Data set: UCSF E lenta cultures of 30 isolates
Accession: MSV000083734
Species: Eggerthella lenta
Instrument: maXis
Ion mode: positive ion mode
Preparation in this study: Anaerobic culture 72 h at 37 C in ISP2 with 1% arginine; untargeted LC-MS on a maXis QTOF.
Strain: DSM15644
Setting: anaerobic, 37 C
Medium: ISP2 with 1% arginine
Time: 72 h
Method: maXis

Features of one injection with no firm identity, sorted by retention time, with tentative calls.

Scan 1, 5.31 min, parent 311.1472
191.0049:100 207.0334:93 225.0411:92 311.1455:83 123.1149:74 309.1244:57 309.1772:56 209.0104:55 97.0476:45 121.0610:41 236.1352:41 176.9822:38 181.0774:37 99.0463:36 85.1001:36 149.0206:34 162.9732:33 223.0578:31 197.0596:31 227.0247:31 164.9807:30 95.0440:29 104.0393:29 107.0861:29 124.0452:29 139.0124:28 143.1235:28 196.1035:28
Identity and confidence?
Small ions: 107.0861 C8H11+.

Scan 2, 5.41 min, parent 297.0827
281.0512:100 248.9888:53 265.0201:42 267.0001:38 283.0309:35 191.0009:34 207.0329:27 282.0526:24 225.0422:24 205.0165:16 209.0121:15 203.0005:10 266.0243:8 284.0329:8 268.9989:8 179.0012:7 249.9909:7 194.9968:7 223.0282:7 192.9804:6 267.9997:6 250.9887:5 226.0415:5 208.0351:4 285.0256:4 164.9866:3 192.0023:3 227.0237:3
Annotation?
Reads as siloxane background ion. This scan alone may not settle the call. Confidence 0.93.

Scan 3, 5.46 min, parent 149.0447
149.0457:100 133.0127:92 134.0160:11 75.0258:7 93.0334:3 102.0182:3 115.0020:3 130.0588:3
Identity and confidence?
Composition C5H9O5+; not identified further. This scan alone may not settle the call. Confidence 0.93.
Fragment ions: 133.0127: C4H5O5+ loss of CH4; 149.0457: precursor

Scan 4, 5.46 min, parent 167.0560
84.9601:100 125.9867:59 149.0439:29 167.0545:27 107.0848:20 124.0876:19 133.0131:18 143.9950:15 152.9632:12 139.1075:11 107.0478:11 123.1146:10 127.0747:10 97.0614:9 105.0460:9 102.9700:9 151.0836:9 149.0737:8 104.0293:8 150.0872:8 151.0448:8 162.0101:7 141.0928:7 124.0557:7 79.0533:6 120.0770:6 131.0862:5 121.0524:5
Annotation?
Reads as siloxane background ion. This scan alone may not settle the call. Confidence 0.93.

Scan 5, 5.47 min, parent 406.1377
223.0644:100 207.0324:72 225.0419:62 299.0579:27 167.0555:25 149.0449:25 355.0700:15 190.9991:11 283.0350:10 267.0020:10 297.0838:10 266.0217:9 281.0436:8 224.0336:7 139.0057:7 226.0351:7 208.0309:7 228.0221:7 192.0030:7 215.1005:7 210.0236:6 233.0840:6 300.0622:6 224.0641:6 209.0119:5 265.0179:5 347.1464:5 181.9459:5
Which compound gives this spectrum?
Reads as siloxane background ion. Confidence 0.95.

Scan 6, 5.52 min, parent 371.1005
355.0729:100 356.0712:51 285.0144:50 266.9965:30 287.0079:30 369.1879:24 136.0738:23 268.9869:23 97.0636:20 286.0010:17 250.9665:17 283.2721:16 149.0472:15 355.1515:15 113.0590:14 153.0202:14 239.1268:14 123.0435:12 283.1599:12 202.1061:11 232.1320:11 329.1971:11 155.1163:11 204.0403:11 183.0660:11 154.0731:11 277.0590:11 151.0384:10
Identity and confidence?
Ion formula probably C20H14F3N2O2+. This ion alone may not settle the call. Some main peaks are unassigned, so the spectrum may be mixed.

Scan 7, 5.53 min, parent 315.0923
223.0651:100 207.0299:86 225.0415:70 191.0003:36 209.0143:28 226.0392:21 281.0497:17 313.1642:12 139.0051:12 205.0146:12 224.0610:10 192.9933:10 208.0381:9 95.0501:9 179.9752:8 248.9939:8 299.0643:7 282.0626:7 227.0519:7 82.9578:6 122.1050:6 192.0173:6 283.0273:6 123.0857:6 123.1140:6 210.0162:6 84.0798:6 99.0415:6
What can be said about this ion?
Reads as siloxane background ion. Confidence 0.95.

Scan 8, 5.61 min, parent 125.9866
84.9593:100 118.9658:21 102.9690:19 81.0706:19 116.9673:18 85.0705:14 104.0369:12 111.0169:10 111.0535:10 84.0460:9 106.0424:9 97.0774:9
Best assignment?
Reads as inorganic or metal-containing ion. This scan alone may not settle the call. Confidence 0.70.

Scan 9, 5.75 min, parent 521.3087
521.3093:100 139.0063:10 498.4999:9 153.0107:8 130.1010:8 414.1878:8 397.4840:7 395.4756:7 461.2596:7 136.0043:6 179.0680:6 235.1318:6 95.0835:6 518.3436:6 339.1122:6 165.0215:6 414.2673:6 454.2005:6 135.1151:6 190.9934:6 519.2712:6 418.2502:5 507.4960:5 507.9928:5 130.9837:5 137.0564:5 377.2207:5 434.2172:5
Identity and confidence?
Reads as siloxane background ion. This scan alone may not settle the call. Confidence 0.93.

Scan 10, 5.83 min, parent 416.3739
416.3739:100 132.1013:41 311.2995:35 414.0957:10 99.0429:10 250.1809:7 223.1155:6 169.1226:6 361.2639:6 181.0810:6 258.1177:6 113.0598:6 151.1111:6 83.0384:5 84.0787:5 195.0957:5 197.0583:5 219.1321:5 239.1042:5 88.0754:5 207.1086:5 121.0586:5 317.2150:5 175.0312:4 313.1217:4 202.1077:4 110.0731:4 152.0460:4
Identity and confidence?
Ion formula probably C24H50NO4+. This scan alone may not settle the call.

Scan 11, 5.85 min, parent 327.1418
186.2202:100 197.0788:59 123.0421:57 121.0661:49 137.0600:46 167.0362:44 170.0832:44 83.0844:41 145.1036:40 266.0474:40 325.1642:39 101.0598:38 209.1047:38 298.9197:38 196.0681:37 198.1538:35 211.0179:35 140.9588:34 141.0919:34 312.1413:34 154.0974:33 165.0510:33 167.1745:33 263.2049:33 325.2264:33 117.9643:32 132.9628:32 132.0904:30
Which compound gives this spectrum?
Ion formula probably C14H24NaO7+. The call may need more than this one scan.

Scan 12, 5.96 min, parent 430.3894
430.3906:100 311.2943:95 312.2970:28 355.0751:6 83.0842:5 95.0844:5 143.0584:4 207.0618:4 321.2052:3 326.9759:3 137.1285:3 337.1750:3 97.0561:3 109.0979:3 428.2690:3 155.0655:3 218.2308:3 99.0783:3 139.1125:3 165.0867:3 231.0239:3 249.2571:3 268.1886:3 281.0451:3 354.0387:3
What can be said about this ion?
Ion formula probably C25H52NO4+. Confidence 0.77.
Fragment ions: 311.2943: C20H39O2+ loss of C5H13NO2; 430.3906: precursor

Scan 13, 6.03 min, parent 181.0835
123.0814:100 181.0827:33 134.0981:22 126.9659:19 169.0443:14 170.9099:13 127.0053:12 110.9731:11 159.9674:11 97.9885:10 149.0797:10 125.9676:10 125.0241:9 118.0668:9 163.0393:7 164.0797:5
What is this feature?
Unassigned.

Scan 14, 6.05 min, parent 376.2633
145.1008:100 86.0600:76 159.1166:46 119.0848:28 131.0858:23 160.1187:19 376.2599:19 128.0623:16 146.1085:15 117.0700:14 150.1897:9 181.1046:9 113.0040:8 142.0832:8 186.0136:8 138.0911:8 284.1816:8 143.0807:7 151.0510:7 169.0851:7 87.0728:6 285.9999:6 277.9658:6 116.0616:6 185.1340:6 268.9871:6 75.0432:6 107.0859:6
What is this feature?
Likely formula C26H33NO ([M+H]+, ion C26H34NO+). Confidence 0.82.
Fragment ions: 86.0600: C4H8NO+; 107.0859: C8H11+; 117.0700: C9H9+; 119.0848: C9H11+; 128.0623: C10H8+•; 131.0858: C10H11+; 138.0911: C8H12NO+; 145.1008: C11H13+; 146.1085: C11H14+•; 159.1166: C12H15+; 376.2599: precursor

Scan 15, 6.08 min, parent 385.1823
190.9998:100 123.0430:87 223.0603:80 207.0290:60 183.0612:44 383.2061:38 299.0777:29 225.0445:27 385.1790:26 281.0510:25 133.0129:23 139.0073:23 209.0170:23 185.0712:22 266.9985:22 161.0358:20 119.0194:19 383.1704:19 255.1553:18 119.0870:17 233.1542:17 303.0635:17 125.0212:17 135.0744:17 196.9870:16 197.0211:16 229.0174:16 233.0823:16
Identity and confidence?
Reads as siloxane background ion. This scan alone may not settle the call. Confidence 0.93.

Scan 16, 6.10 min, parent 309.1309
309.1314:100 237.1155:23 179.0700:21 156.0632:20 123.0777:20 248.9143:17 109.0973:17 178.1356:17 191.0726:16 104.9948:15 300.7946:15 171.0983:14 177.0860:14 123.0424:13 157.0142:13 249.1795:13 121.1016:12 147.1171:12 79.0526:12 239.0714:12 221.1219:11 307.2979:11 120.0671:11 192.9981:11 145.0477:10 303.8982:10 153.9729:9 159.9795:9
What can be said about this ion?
Small ions: 147.1171 C11H15+, 121.1016 C9H13+.

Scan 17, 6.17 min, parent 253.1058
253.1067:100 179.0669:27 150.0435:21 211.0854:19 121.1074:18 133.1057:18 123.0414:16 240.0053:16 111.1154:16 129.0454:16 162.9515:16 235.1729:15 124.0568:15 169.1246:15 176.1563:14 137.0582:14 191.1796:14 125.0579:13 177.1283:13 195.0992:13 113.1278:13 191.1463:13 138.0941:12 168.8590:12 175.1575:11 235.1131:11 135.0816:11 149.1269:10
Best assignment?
Ion formula probably C11H18NaO5+. The call may need more than this one scan.

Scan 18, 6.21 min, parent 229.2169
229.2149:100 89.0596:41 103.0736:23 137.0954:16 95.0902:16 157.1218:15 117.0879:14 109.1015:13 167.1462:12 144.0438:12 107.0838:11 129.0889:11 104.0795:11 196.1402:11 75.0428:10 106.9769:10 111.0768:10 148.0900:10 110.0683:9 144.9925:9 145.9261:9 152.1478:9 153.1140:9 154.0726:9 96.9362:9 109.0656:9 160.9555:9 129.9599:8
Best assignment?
Small ions: 89.0596 C4H9O2+. Commonly read as 89.0596 (polyethylene glycol unit), though other structures fit.

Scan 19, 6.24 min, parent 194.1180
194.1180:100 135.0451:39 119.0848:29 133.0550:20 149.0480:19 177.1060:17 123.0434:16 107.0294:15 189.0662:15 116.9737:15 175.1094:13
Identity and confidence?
Ion formula probably C11H16NO2+.
